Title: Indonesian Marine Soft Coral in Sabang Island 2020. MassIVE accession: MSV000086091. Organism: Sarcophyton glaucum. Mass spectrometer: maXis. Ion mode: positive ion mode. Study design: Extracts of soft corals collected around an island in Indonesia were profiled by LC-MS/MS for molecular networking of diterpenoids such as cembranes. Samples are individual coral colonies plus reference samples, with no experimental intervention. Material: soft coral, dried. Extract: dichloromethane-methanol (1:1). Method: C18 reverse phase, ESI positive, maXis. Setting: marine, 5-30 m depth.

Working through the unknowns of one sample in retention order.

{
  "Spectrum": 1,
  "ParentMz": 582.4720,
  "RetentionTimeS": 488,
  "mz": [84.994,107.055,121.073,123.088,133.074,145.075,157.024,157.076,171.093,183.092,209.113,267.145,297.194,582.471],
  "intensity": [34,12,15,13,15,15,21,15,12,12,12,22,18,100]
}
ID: Unassigned.

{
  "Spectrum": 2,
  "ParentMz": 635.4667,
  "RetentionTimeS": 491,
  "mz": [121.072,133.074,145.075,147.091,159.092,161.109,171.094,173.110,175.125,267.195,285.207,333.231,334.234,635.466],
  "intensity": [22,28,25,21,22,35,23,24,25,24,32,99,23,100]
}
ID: Unknown.

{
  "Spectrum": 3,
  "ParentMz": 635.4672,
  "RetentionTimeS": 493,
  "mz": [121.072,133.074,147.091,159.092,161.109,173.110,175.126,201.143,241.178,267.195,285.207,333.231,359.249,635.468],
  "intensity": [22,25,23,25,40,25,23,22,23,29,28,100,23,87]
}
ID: Unassigned.

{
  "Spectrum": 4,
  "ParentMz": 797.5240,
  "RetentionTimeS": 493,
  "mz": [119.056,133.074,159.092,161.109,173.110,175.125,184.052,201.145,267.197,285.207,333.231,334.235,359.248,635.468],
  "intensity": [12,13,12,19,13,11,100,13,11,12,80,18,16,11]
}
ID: Neutral losses: C6H10O5 to 635.468.

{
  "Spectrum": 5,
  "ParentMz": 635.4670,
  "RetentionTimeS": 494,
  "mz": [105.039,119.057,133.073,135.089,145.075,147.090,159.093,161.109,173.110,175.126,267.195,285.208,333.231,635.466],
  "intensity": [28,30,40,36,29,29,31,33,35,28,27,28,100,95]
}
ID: Not annotated.

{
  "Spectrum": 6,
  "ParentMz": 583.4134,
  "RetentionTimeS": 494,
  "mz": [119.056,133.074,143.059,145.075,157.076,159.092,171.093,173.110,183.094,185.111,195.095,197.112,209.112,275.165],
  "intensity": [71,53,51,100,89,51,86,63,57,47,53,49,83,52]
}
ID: Unknown.

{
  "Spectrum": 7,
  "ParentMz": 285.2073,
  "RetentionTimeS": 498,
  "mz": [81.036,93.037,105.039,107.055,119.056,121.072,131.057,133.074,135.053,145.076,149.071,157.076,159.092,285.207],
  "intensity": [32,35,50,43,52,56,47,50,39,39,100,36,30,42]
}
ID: Small ions: 145.076 C9H9N2+.

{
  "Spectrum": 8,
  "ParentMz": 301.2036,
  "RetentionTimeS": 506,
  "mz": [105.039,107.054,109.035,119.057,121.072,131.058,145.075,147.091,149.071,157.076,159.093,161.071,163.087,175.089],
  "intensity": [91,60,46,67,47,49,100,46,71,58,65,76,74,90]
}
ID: Unassigned.

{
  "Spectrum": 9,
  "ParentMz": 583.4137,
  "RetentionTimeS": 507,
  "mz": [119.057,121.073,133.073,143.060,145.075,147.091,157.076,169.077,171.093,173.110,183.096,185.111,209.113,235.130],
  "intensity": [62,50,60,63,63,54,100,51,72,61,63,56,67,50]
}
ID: Not annotated.

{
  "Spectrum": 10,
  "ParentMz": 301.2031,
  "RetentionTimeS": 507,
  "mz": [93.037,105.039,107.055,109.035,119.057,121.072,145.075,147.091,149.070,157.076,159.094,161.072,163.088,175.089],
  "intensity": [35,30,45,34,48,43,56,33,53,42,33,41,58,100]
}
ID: No confident match or formula.

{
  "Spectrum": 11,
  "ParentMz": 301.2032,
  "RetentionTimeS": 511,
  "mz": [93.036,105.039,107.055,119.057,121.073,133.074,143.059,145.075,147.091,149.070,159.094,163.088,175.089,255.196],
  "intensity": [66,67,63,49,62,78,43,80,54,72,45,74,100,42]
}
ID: Neutral losses: CH2O2 to 255.196.

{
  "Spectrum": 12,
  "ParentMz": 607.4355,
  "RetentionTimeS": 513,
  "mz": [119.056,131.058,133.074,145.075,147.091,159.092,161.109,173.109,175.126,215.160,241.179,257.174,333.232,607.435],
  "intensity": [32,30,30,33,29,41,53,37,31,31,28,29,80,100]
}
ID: No confident match or formula.

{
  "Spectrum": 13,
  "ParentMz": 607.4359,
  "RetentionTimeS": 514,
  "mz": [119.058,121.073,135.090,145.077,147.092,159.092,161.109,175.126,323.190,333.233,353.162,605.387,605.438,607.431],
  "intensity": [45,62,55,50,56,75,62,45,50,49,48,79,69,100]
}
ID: Small ions: 145.077 C9H9N2+.

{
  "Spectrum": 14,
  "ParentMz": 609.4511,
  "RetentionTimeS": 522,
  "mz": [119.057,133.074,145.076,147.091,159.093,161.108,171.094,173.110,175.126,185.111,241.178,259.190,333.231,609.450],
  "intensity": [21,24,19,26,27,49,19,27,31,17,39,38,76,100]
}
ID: Small ions: 145.076 C9H9N2+.

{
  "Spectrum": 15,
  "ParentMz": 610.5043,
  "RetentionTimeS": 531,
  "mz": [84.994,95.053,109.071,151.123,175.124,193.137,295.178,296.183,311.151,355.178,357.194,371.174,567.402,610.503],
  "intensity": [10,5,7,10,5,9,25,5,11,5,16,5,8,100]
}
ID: Small ions: 151.123 C9H15N2+.

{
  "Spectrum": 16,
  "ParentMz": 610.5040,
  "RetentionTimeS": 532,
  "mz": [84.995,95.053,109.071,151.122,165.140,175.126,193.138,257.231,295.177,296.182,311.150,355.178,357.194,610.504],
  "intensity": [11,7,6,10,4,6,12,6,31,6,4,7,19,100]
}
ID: Small ions: 151.122 C9H15N2+.

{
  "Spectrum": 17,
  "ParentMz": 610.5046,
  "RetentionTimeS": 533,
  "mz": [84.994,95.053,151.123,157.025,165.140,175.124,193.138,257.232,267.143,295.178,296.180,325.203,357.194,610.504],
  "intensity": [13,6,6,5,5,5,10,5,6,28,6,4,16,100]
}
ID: Small ions: 151.123 C9H15N2+.

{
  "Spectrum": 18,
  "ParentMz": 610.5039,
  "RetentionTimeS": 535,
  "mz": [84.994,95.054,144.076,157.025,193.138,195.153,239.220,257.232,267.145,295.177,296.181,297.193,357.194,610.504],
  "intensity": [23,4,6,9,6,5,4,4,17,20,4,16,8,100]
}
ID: Small ions: 144.076 C5H10N3O2+.

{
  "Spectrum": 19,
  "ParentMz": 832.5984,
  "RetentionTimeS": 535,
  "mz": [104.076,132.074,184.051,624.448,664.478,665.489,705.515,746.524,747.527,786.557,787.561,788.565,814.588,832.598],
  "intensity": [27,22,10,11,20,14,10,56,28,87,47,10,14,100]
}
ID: Neutral losses: H2O to 814.588, C2H6O to 786.557.

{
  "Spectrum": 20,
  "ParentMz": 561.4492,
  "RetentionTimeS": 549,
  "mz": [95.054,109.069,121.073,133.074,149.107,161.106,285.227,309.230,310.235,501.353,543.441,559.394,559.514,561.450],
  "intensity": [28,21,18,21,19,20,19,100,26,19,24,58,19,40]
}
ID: Small ions: 149.107 C9H13N2+.

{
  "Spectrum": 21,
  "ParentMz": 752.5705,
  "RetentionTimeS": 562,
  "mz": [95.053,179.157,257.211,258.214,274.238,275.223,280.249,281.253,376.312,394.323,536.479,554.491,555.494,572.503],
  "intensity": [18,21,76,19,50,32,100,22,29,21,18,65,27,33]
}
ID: Not annotated.

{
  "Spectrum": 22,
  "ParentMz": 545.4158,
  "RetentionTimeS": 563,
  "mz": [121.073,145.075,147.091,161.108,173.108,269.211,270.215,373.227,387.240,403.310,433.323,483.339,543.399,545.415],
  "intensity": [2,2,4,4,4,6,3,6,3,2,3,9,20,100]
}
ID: Unassigned.

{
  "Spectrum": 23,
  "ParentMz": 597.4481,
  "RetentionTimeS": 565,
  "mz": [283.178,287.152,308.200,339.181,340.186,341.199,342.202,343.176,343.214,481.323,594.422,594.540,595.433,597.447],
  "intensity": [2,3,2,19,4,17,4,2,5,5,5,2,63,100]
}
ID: Tentative formulas, best first: C33H61N2O7+ (score 0.83, explains 59%). If right, neutral C33H60N2O7, [M+H]+.

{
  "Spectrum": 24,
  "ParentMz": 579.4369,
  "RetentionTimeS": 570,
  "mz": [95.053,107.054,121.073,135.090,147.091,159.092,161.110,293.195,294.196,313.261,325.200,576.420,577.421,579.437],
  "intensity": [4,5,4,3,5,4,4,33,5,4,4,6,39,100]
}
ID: Tentative formulas, best first: C33H59N2O6+ (score 0.10, explains 54%).

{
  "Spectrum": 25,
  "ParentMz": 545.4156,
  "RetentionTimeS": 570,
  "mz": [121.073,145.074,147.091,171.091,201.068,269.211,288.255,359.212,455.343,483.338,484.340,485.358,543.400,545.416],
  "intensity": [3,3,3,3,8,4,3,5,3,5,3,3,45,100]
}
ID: Tentative formulas, best first: C29H57N2O7+ (score 0.24, explains 46%).

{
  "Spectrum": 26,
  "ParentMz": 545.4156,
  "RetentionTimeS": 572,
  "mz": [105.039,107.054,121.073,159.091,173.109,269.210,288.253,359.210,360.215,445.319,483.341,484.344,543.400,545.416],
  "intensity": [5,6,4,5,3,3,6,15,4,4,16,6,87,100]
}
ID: Tentative formulas, best first: C29H57N2O7+ (score 0.37, explains 46%).

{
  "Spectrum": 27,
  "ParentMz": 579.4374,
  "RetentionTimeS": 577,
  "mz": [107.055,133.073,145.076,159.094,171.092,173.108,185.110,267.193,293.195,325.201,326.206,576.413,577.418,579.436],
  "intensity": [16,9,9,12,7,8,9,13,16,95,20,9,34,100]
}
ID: Small ions: 145.076 C9H9N2+.

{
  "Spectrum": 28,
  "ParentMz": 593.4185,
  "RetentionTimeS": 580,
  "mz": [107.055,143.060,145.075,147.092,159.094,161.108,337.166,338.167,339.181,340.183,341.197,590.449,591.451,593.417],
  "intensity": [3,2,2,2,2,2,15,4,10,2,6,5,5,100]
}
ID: Small ions: 161.108 C10H13N2+.

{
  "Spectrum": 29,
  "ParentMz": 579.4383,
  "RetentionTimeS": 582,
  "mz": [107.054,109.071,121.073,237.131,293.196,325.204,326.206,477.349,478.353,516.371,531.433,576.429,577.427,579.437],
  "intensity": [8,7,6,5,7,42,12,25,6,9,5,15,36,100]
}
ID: Neutral losses: CH4S to 531.433.
